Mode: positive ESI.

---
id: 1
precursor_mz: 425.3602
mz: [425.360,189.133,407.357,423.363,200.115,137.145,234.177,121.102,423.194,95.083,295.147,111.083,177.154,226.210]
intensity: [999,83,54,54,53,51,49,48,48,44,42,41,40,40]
Tentative composition C26H49O4+. This scan alone may not settle the call. Eluted at 517 s.

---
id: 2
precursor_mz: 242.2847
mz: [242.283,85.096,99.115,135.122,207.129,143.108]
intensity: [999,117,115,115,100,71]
Ion formula C16H36N+; adduct and structure open. Eluted at 519 s.

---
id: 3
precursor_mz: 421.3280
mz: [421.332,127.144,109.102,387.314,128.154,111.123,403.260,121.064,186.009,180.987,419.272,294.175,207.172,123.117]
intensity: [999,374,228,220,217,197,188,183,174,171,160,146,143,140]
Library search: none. No confident formula. Low-mass fragments fit 123.117 C9H15+, 109.102 C8H13+. Eluted at 521 s.

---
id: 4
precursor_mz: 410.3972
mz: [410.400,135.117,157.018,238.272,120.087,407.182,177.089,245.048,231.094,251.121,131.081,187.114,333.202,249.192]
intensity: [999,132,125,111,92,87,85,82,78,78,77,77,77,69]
Tentative composition C26H52NO2+. This scan alone may not settle the call. Eluted at 521 s.

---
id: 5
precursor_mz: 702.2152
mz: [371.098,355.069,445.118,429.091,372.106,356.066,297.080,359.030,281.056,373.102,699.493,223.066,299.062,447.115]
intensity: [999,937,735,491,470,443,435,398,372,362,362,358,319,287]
Likely siloxane background ion. This scan alone may not settle the call. Eluted at 522 s.

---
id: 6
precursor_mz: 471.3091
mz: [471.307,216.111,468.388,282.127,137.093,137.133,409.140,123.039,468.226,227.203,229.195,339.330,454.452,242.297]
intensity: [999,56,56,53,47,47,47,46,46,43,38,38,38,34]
Tentative composition C27H44NaO5+. Another ion of the same compound would help confirm this. Eluted at 524 s.

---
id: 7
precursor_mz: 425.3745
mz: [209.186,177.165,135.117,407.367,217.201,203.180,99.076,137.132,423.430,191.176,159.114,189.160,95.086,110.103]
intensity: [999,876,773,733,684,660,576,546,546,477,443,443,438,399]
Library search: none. No confident formula. Low-mass fragments fit 137.132 C10H17+, 135.117 C10H15+, 95.086 C7H11+. Eluted at 525 s.

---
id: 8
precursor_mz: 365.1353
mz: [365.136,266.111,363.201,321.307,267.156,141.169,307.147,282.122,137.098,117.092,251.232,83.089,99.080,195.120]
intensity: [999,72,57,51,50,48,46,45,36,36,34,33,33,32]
Ion formula C20H22NaO5+; adduct and structure open. Another ion of the same compound would help confirm this. Eluted at 525 s.

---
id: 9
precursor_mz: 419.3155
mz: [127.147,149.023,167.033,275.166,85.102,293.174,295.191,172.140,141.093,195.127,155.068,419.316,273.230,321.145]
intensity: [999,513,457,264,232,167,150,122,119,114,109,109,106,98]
Ion C26H43O4+, likely [M+H]+ of C26H42O4; structure open. Class: Benzene and substituted derivatives. This scan alone may not settle the call. Eluted at 526 s.
Annotated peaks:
419.316 C26H43O4+ precursor
295.191 C17H27O4+
293.174 C17H25O4+
167.033 C8H7O4+
149.023 C8H5O3+
127.147 C9H19+
85.102 C6H13+
Candidates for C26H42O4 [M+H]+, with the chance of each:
0.11 Diisononyl phthalate, CC(C)CCCCCCOC(=O)c1ccccc1C(=O)OCCCCCCC(C)C
0.04 Bis(3,5,5-trimethylhexyl) phthalate, CC(CCOC(=O)c1ccccc1C(=O)OCCC(C)CC(C)(C)C)CC(C)(C)C
0.04 Octyl decyl phthalate, CCCCCCCCCCOC(=O)c1ccccc1C(=O)OCCCCCCCC
0.03 Dinonyl phthalate, CCCCCCCCCOC(=O)c1ccccc1C(=O)OCCCCCCCCC
0.03 bis(4,5,5-trimethylhexyl) benzene-1,2-dicarboxylate, CC(CCCOC(=O)c1ccccc1C(=O)OCCCC(C)C(C)(C)C)C(C)(C)C
0.75 not listed

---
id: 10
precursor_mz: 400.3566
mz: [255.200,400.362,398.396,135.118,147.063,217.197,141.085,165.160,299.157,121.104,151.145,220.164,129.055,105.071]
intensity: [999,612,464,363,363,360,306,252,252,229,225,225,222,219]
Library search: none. No confident formula. Low-mass fragments fit 135.118 C10H15+, 105.071 C8H9+. Eluted at 526 s.

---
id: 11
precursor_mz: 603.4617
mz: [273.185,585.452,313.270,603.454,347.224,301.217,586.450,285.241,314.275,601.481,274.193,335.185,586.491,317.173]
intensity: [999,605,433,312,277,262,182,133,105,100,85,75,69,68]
Tentative composition C37H63O6+. This scan alone may not settle the call. Eluted at 526 s.
Annotated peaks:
585.452 C37H61O5+
347.224 C21H31O4+
335.185 C19H27O5+
317.173 C19H25O4+
301.217 C20H29O2+
285.241 C17H33O3+
273.185 C18H25O2+

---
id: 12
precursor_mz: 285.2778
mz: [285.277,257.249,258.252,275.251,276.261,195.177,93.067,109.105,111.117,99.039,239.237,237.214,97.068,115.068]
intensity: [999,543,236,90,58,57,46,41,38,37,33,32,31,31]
[M+H]+ of C18H36O2; a weak lead is ethyl hexadecanoate, CCCCCCCCCCCCCCCC(=O)OCC or something close to it. Class: Fatty Acyls. Eluted at 527 s.
Annotated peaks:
285.277 C18H37O2+ precursor
257.249 C16H33O2+
239.237 C16H31O+
111.117 C8H15+
Candidates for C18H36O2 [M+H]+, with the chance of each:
0.22 ethyl hexadecanoate, CCCCCCCCCCCCCCCC(=O)OCC
0.11 stearic acid, CCCCCCCCCCCCCCCCCC(=O)O
0.67 not listed

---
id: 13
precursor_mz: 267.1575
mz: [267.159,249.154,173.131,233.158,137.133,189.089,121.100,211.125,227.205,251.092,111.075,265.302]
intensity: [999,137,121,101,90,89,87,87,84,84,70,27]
Tentative composition C15H23O4+. This scan alone may not settle the call. Eluted at 528 s.

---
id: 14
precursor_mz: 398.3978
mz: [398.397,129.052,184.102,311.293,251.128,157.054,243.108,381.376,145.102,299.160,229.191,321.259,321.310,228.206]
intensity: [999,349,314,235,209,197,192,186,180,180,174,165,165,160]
Tentative composition C25H52NO2+. Some main peaks are unassigned, so the spectrum may be mixed. Eluted at 530 s.

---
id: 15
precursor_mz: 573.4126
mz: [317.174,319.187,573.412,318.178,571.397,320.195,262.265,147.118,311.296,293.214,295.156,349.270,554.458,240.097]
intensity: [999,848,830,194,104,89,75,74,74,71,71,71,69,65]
Tentative composition C33H58NaO6+. This scan alone may not settle the call. Eluted at 530 s.
Annotated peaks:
573.412 C33H58NaO6+ precursor
349.270 C20H38NaO3+
319.187 C17H28NaO4+
317.174 C17H26NaO4+
311.296 C20H39O2+

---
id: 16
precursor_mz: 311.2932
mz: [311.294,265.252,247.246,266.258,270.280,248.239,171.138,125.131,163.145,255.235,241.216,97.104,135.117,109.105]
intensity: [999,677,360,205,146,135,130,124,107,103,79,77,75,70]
Likely the lipid FA 18:1 ethyl ester (C20H38O2, [M+H]+). Eluted at 531 s.

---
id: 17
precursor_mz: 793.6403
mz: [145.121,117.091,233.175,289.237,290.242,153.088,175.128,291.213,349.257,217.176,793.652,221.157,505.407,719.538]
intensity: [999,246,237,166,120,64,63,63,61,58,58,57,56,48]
Tentative composition C44H89O11+. Eluted at 531 s.
Annotated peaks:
505.407 C28H57O7+
349.257 C18H37O6+
289.237 C16H33O4+
233.175 C12H25O4+
145.121 C8H17O2+
117.091 C6H13O2+

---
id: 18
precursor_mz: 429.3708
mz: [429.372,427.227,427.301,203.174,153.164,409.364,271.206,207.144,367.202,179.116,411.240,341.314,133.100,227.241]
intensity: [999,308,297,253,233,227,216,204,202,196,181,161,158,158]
Ion formula C29H49O2+; adduct and structure open. This scan alone may not settle the call. Some main peaks are unassigned, so the spectrum may be mixed. Eluted at 533 s.

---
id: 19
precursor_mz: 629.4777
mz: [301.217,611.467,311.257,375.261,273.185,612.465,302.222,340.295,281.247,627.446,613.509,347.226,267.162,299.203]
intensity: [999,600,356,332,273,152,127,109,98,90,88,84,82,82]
Tentative composition C39H65O6+. Eluted at 534 s.
Annotated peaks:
611.467 C39H63O5+
311.257 C19H35O3+
301.217 C20H29O2+
281.247 C18H33O2+
273.185 C18H25O2+

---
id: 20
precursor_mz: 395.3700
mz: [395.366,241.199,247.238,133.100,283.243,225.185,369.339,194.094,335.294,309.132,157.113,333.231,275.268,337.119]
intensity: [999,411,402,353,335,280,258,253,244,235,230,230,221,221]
Tentative composition C29H47+. This scan alone may not settle the call. Some main peaks are unassigned, so the spectrum may be mixed. Eluted at 534 s.

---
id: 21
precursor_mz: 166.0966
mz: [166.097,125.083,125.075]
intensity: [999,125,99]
Tentative composition C8H12N3O+. This scan alone may not settle the call. Eluted at 535 s.

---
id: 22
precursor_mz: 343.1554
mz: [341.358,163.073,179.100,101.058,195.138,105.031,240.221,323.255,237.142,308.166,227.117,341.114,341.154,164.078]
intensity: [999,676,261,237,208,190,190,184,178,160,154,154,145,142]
Tentative composition C20H23O5+. This scan alone may not settle the call. Some main peaks are unassigned, so the spectrum may be mixed. Eluted at 535 s.

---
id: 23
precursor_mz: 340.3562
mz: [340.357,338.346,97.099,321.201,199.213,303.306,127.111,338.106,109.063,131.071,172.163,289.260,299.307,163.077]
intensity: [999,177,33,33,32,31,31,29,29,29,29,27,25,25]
Tentative composition C22H46NO+. This scan alone may not settle the call. Eluted at 535 s.

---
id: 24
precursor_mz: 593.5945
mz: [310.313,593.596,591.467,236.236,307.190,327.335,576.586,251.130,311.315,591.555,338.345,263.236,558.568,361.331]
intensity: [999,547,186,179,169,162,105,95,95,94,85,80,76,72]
Ion C38H77N2O2+, likely [M+H]+ of C38H76N2O2; structure open. Eluted at 535 s.

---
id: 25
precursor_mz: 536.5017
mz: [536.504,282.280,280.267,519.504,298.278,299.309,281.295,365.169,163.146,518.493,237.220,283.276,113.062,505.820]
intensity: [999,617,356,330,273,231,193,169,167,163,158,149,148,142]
Tentative composition C34H66NO3+. Eluted at 538 s.

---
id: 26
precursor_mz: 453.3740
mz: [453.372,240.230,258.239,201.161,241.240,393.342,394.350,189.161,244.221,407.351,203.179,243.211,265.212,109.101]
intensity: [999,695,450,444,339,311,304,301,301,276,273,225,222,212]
Ion formula C31H49O2+; adduct and structure open. This scan alone may not settle the call. Some main peaks are unassigned, so the spectrum may be mixed. Eluted at 540 s.

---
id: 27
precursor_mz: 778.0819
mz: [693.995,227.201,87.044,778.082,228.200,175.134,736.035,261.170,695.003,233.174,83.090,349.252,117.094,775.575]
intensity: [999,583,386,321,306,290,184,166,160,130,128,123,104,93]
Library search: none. No confident formula. Mass differences fit C3H6 to 736.035. Low-mass fragments fit 87.044 C4H7O2+. Eluted at 540 s.

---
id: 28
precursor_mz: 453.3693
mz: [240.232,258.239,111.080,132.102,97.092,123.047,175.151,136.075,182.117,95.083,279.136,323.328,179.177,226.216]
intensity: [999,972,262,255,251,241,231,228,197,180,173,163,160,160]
Ion formula C31H49O2+; adduct and structure open. This scan alone may not settle the call. Some main peaks are unassigned, so the spectrum may be mixed. Eluted at 542 s.

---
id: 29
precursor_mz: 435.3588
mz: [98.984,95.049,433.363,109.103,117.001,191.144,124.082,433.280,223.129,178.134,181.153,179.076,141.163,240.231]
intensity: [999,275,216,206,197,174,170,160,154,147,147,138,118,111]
Ion C24H52O4P+, likely [M+H]+ of C24H51O4P; structure open. Class: Organic phosphoric acids and derivatives. Eluted at 542 s.
Annotated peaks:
191.144 C13H19O+
141.163 C10H21+
98.984 H4O4P+
95.049 C6H7O+
Candidates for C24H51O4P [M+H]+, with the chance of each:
0.43 Tris(2-ethylhexyl)phosphate, CCCCC(CC)COP(=O)(OCC(CC)CCCC)OCC(CC)CCCC
0.57 not listed

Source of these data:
Source: Homo sapiens
Instrument: maXis
Preparation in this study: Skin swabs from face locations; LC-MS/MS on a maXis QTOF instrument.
Sample: material: facial skin swab; time: day 1, 8 hours after first use; treatment: Colgate facial cleanser
Title: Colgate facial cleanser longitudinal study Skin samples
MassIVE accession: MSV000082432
